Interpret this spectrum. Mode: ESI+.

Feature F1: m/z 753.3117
496.184 314 C31H28O6+•
559.225 410
571.234 321
581.214 295
613.245 427 C29H41O14+
630.244 758 C36H38O10+•
647.246 402 C36H39O11+
657.231 737 C37H37O11+ (C3H12O3 lost)
658.240 751 C37H38O11+•
659.241 289
661.263 350 C37H41O11+ (C3H8O3 lost)
674.235 323 C37H38O12+•
689.256 970 C38H41O12+ (C2H8O2 lost)
721.284 999 C39H45O13+ (CH4O lost)
Call: Best ion formula, uncertain: C40H49O14+. Retention time: 242 s.
Possible structures for C40H48O14 [M+H]+ (probability): 30% COC(=O)C1CC(=O)CCC(C(=O)OC)(C(=O)OC)Cc2ccc(cc2)CC(C(=O)OC)CC(=O)CCC(C(=O)OC)(C(=O)OC)Cc2ccc(cc2)C1 | 5% COC(=O)C1CC(=O)CCC(C(=O)OC)(C(=O)OC)Cc2cccc(c2)CC(C(=O)OC)CC(=O)CCC(C(=O)OC)(C(=O)OC)Cc2cccc(c2)C1 | 65% something else

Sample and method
Sample origin: Thapsia garganica
Preparation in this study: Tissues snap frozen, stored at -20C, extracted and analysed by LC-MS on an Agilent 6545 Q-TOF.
Title: Thapsia Chemical Defense
Tags: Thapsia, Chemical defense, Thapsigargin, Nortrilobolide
